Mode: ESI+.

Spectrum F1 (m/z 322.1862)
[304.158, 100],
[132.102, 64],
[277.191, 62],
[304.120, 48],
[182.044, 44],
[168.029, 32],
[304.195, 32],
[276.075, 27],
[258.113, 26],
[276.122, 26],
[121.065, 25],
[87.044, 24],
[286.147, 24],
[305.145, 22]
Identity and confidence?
Small ions: 132.102 C6H14NO2+, 121.065 C8H9O+, 87.044 C4H7O2+. Retention 300 s.

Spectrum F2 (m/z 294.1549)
[87.044, 100] <C4H7O2+>,
[105.055, 43] <C4H9O3+>,
[173.081, 39] <C8H13O4+>,
[155.070, 38] <C8H11O3+>,
[191.091, 30] <C8H15O5+>,
[259.118, 6] <C12H19O6+>
Annotation?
Tentatively 3R-[3R-(3R-Hydroxybutyryloxy)-butyryloxy)buteric acid, CC(O)CC(=O)OC(C)CC(=O)OC(C)CC(=O)O (C12H20O7, [M+NH4]+). Retention 302 s.
Candidates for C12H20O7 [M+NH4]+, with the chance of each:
  3R-[3R-(3R-Hydroxybutyryloxy)-butyryloxy)buteric acid, CC(O)CC(=O)OC(C)CC(=O)OC(C)CC(=O)O (70%)
  not listed (30%)

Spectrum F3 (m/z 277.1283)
[87.044, 100] <C4H7O2+>,
[105.055, 28] <C4H9O3+>,
[155.070, 13] <C8H11O3+>,
[173.081, 9] <C8H13O4+>,
[191.092, 4] <C8H15O5+>
What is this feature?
Tentatively 3R-[3R-(3R-Hydroxybutyryloxy)-butyryloxy)buteric acid, CC(O)CC(=O)OC(C)CC(=O)OC(C)CC(=O)O (C12H20O7, [M+H]+). Retention 302 s.
Candidates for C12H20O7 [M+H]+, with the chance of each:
  3R-[3R-(3R-Hydroxybutyryloxy)-butyryloxy)buteric acid, CC(O)CC(=O)OC(C)CC(=O)OC(C)CC(=O)O (53%)
  not listed (47%)

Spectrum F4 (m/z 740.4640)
[89.060, 100] <C4H9O2+ from *CCOCCO>,
[133.086, 65] <C6H13O3+ from *CCOCCOCCO>,
[177.112, 18] <C8H17O4+ from *CCOCCOCCOCCO>,
[87.044, 16] <C4H7O2+>,
[131.070, 6] <C6H11O3+>,
[290.159, 5] <C13H24NO6+>
What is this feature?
Likely HO-PEG16-OH, OCCOCCOCCOCCOCCOCCOCCOCCOCCOCCOCCOCCOCCOCCOCCOCCO (C32H66O17, [M+NH4]+). Retention 302 s.
Candidates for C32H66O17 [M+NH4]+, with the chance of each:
  HO-PEG16-OH, OCCOCCOCCOCCOCCOCCOCCOCCOCCOCCOCCOCCOCCOCCOCCOCCO (83%)
  not listed (17%)

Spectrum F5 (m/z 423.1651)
[362.150, 100],
[405.152, 39],
[303.114, 34],
[359.149, 30] <C20H23O6+>,
[387.142, 28],
[341.139, 23] <C20H21O5+>,
[313.144, 22] <C19H21O4+>,
[377.160, 20] <C20H25O7+>,
[299.128, 17] <C18H19O4+>,
[253.123, 15] <C17H17O2+>,
[123.081, 15] <C8H11O+>,
[388.141, 14],
[229.122, 14] <C15H17O2+>,
[189.091, 14] <C12H13O2+>
Best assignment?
Ion C21H27O9+, likely [M+H]+ of C21H26O9; structure open. Retention 303 s.

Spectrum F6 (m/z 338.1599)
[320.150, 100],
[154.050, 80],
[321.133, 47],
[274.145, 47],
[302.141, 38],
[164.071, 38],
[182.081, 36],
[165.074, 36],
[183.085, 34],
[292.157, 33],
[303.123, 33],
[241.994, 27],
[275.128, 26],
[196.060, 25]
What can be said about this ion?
Mass differences fit NH3 to 321.133, H2O to 320.150, H2O + NH3 to 303.123. Formula candidates: C17H24NO6+ (score 0.94, explains 57%). Assuming C17H24NO6+: fragments: 321.133 C17H21O6+, 320.150 C17H22NO5+, 303.123 C17H19O5+, 275.128 C16H19O4+, 196.060 C9H10NO4+, 182.081 C9H12NO3+, 164.071 C9H10NO2+, 154.050 C7H8NO3+. Retention 304 s.

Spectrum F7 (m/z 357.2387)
[357.238, 100] <C18H33N2O5+ (precursor)>,
[278.175, 17] <C16H24NO3+>,
[296.186, 16] <C16H26NO4+>,
[339.229, 10] <C18H31N2O4+>,
[339.133, 5],
[250.180, 4] <C15H24NO2+>,
[339.171, 3],
[339.094, 3],
[268.191, 3] <C15H26NO3+>,
[95.085, 2] <C7H11+>,
[329.244, 2] <C17H33N2O4+>,
[109.065, 2] <C7H9O+>,
[107.086, 2] <C8H11+>,
[135.081, 2] <C9H11O+>
Annotation?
Ion formula probably C18H33N2O5+. The call may need more than this one scan. Retention 307 s.

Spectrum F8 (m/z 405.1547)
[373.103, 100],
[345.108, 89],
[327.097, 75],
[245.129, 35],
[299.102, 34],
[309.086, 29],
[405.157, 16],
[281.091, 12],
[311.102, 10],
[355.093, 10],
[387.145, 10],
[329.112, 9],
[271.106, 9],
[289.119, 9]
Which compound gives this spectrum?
Reads as metal adduct ion. Retention 307 s.

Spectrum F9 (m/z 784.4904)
[89.060, 100] <C4H9O2+ from *CCOCCO>,
[133.086, 65] <C6H13O3+ from *CCOCCOCCO>,
[87.044, 19] <C4H7O2+>,
[177.112, 16] <C8H17O4+ from *CCOCCOCCOCCO>,
[131.070, 6] <C6H11O3+>
Identity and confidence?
Likely HO-PEG17-OH, OCCOCCOCCOCCOCCOCCOCCOCCOCCOCCOCCOCCOCCOCCOCCOCCOCCO (C34H70O18, [M+NH4]+). Retention 308 s.
Candidates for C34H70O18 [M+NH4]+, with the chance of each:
  HO-PEG17-OH, OCCOCCOCCOCCOCCOCCOCCOCCOCCOCCOCCOCCOCCOCCOCCOCCOCCO (87%)
  not listed (13%)

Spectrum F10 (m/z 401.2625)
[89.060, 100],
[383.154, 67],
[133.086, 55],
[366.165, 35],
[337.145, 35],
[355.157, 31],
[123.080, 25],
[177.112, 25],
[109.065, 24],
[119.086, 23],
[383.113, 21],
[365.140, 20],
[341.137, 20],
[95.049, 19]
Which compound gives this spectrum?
Small ions: 133.086 C6H13O3+, 123.080 C8H11O+, 119.086 C9H11+, 109.065 C7H9O+, 95.049 C6H7O+, 89.060 C4H9O2+. Often a marker: 133.086 (polyethylene glycol unit), 89.060 (polyethylene glycol unit); isomers are possible. Retention 308 s.

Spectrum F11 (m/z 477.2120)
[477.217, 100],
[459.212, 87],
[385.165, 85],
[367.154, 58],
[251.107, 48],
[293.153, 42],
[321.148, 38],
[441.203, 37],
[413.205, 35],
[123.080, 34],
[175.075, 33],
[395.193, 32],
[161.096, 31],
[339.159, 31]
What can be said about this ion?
Small ions: 123.080 C8H11O+. Retention 309 s.

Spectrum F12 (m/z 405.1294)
[373.103, 100] <C18H17N2O7+>,
[345.108, 82] <C17H17N2O6+>,
[327.097, 66] <C17H15N2O5+>,
[245.129, 28] <C14H17N2O2+>,
[299.102, 28] <C16H15N2O4+>,
[309.087, 23] <C17H13N2O4+>,
[311.102, 10] <C17H15N2O4+>,
[405.127, 9] <C19H21N2O8+ (precursor)>,
[281.090, 9],
[355.092, 9] <C18H15N2O6+>,
[329.112, 8] <C17H17N2O5+>,
[289.118, 8] <C15H17N2O4+>,
[341.139, 7],
[387.145, 7]
What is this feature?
Ion C19H21N2O8+, likely [M+H]+ of C19H20N2O8; structure open. Retention 309 s.

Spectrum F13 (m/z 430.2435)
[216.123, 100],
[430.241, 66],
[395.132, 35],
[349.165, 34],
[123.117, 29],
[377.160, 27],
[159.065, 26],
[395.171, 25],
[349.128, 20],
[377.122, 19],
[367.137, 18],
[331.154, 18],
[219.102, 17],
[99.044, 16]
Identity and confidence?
Small ions: 159.065 C7H11O4+, 123.117 C9H15+, 99.044 C5H7O2+. Retention 310 s.

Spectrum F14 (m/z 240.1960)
[240.196, 100] <C14H26NO2+ (precursor)>,
[104.071, 97] <C4H10NO2+>,
[172.133, 54] <C9H18NO2+>,
[208.060, 32],
[87.044, 23] <C4H7O2+>,
[86.060, 13] <C4H8NO+>,
[170.118, 13] <C9H16NO2+>,
[116.071, 11] <C5H10NO2+>,
[98.060, 6] <C5H8NO+>,
[223.132, 6],
[180.064, 5],
[205.122, 5],
[152.106, 4] <C9H14NO+>,
[222.111, 4]
What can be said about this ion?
Ion C14H26NO2+, likely [M+H]+ of C14H25NO2; structure open. Retention 310 s.
Candidates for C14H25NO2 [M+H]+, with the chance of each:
  CC(C)=CCN(CC=C(C)C)CCCC(=O)O (in silico) (11%)
  not listed (89%)

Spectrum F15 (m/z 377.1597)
[377.161, 100] <C20H25O7+ (precursor)>,
[359.151, 46],
[313.144, 36] <C19H21O4+>,
[341.139, 31] <C20H21O5+>,
[331.155, 27],
[285.149, 20] <C18H21O3+>,
[295.133, 19] <C19H19O3+>,
[271.133, 19] <C17H19O3+>,
[299.128, 17] <C18H19O4+>,
[253.123, 17] <C17H17O2+>,
[225.127, 16] <C16H17O+>,
[267.138, 16] <C18H19O2+>,
[360.148, 16],
[243.138, 15] <C16H19O2+>
What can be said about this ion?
Ion C20H25O7+, likely [M+H]+ of C20H24O7; structure open. Retention 310 s.

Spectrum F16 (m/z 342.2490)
[89.060, 100] <C4H9O2+>,
[133.086, 47] <C6H13O3+>,
[131.107, 41] <C7H15O2+>,
[325.222, 40] <C15H33O7+>,
[87.080, 18] <C5H11O+>,
[177.112, 14] <C8H17O4+>,
[175.133, 12] <C9H19O3+>,
[283.176, 7] <C12H27O7+>,
[307.117, 5],
[307.154, 5],
[289.143, 5],
[324.126, 4]
Which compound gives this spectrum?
Tentatively CCCOCCOCCOCCOCCOCCOCCO (C15H32O7, [M+NH4]+). Retention 311 s.
Candidates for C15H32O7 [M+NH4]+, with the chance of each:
  CCCOCCOCCOCCOCCOCCOCCO (64%)
  not listed (36%)

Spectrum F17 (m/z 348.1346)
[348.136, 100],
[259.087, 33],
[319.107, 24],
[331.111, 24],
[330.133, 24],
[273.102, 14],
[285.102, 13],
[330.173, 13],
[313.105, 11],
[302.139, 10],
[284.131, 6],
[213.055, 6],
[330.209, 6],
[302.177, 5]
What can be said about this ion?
Mass differences fit C2H5NO2 to 273.102. Retention 312 s.

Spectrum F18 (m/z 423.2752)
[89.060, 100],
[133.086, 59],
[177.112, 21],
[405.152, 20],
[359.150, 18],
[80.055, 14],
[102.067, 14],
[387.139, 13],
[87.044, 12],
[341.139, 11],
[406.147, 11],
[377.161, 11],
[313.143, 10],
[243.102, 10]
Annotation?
Small ions: 133.086 C6H13O3+, 89.060 C4H9O2+, 87.044 C4H7O2+. Often a marker: 133.086 (polyethylene glycol unit), 89.060 (polyethylene glycol unit); isomers are possible. Formula candidates: C24H39O6+ (score 0.15, explains 48%). Retention 314 s.

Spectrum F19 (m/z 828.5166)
[89.060, 100] <C4H9O2+>,
[133.086, 62] <C6H13O3+>,
[87.044, 22] <C4H7O2+>,
[177.112, 18] <C8H17O4+>,
[131.070, 6] <C6H11O3+>,
[811.484, 4]
Best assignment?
Tentatively OCCOCCOCCOCCOCCOCCOCCOCCOCCOCCOCCOCCOCCOCCOCCOCCOCCOCCO (C36H74O19, [M+NH4]+). Retention 314 s.
Candidates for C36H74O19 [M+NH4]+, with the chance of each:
  OCCOCCOCCOCCOCCOCCOCCOCCOCCOCCOCCOCCOCCOCCOCCOCCOCCOCCO (70%)
  not listed (30%)

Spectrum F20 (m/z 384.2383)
[163.112, 100] <C11H15O+>,
[109.065, 67] <C7H9O+>,
[349.128, 46],
[349.165, 43],
[367.138, 39],
[289.180, 39] <C18H25O3+>,
[180.138, 38] <C11H18NO+>,
[271.169, 37] <C18H23O2+>,
[288.196, 33] <C18H26NO2+>,
[95.086, 33] <C7H11+>,
[151.075, 31] <C9H11O2+>,
[187.096, 31] <C9H15O4+>,
[321.133, 30],
[303.159, 27] <C18H23O4+>
Best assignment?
Ion formula probably C20H34NO6+. Retention 316 s.

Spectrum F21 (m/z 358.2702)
[86.096, 100] <C5H12N+>,
[199.180, 56] <C11H23N2O+>,
[227.175, 21] <C12H23N2O2+>,
[245.186, 9] <C12H25N2O3+>
What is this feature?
Ion C18H36N3O4+, likely [M+H]+ of C18H35N3O4; structure open. Retention 318 s.
Candidates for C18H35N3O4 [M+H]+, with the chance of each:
  Leu-leu-leu, CC(C)CC(N)C(=O)NC(CC(C)C)C(=O)NC(CC(C)C)C(=O)O (15%)
  Ile-Ile-Ile, CCC(C)C(N)C(=O)NC(C(=O)NC(C(=O)O)C(C)CC)C(C)CC (4%)
  not listed (81%)

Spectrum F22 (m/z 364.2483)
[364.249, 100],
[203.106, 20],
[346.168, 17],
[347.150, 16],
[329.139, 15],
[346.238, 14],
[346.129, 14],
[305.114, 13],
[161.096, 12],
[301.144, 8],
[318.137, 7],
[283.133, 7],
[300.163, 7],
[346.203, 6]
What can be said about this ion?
Ion formula C21H34NO4+; adduct and structure open. Retention 319 s.

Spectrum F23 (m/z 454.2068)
[419.175, 100],
[401.159, 73] <C22H25O7+>,
[373.166, 61],
[437.190, 60],
[419.130, 49],
[391.182, 49],
[454.212, 42] <C22H32NO9+ (precursor)>,
[355.154, 41] <C21H23O5+>,
[391.129, 36],
[327.159, 34] <C20H23O4+>,
[373.121, 30],
[383.148, 29] <C22H23O6+>,
[437.137, 29],
[313.143, 25] <C19H21O4+>
Identity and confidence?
Ion C22H32NO9+, likely [M+NH4]+ of C22H28O9; structure open. Retention 319 s.

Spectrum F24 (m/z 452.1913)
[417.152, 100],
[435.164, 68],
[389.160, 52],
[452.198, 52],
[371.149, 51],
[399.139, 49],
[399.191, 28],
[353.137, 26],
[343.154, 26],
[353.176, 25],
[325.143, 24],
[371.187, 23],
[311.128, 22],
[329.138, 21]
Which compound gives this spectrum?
Mass differences fit NH3 to 435.164. Retention 319 s.

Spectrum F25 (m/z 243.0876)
[243.088, 100] <C12H11N4O2+ (precursor)>,
[216.077, 15] <C11H10N3O2+>,
[172.087, 15] <C10H10N3+>,
[202.180, 3],
[109.101, 3],
[200.082, 3] <C11H10N3O+>,
[198.066, 2] <C11H8N3O+>,
[225.148, 2],
[218.093, 1],
[207.138, 1],
[147.117, 1],
[169.087, 1],
[174.103, 1],
[107.086, 1]
Annotation?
Likely lumichrome, Cc1cc2nc3[nH]c(=O)[nH]c(=O)c3nc2cc1C (C12H10N4O2, [M+H]+). Likely class: Pteridines and derivatives. Retention 320 s.
Candidates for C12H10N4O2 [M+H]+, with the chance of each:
  lumichrome, Cc1cc2nc3[nH]c(=O)[nH]c(=O)c3nc2cc1C (75%)
  8,9-dimethyl-1H-pyrimido[5,4-c]cinnoline-2,4-dione, Cc1cc2nnc3c(=O)[nH]c(=O)[nH]c3c2cc1C (5%)
  not listed (20%)

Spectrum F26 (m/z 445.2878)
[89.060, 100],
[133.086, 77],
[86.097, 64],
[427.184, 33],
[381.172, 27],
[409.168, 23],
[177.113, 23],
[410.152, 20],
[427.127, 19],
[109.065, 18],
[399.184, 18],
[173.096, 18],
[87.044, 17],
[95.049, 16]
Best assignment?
Small ions: 133.086 C6H13O3+, 109.065 C7H9O+, 95.049 C6H7O+, 89.060 C4H9O2+, 87.044 C4H7O2+, 86.097 C5H12N+. Often a marker: 133.086 (polyethylene glycol unit), 89.060 (polyethylene glycol unit), 86.097 (leucine or isoleucine immonium); isomers are possible. Retention 320 s.

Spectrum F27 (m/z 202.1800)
[202.180, 100] <C11H24NO2+ (precursor)>,
[142.159, 42] <C9H20N+>,
[90.055, 26] <C3H8NO2+>
Annotation?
Ion C11H24NO2+, likely [M+H]+ of C11H23NO2; structure open. Retention 321 s.

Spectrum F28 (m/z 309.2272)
[117.091, 100] <C6H13O2+>,
[278.154, 53],
[136.112, 41],
[105.070, 36] <C8H9+>,
[131.086, 23] <C10H11+>,
[117.070, 18] <C9H9+>,
[158.060, 18],
[175.133, 17] <C9H19O3+>,
[195.124, 11],
[291.122, 11],
[143.085, 9] <C11H11+>,
[169.065, 9],
[245.117, 9],
[198.091, 9]
Best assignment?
[M+H]+ of C15H32O6; a weak lead is PPG (5), CC(O)COC(C)COC(C)COC(C)COC(C)CO or something close to it. Retention 323 s.
Candidates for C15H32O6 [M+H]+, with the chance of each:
  PPG (5), CC(O)COC(C)COC(C)COC(C)COC(C)CO (23%)
  OCCCOCCCOCCCOCCCOCCCO (5%)
  not listed (72%)

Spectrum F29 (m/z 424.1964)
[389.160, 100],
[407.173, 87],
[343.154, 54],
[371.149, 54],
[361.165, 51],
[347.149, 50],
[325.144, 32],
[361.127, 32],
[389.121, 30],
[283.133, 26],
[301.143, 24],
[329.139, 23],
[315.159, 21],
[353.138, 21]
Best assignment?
Mass differences fit H2O + NH3 to 389.160. Retention 324 s.

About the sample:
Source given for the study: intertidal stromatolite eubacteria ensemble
Mass spectrometer: Q Exactive
Site: S4
Setting: stromatolite barrage pool
Material: pool water (dissolved organic matter)
Method: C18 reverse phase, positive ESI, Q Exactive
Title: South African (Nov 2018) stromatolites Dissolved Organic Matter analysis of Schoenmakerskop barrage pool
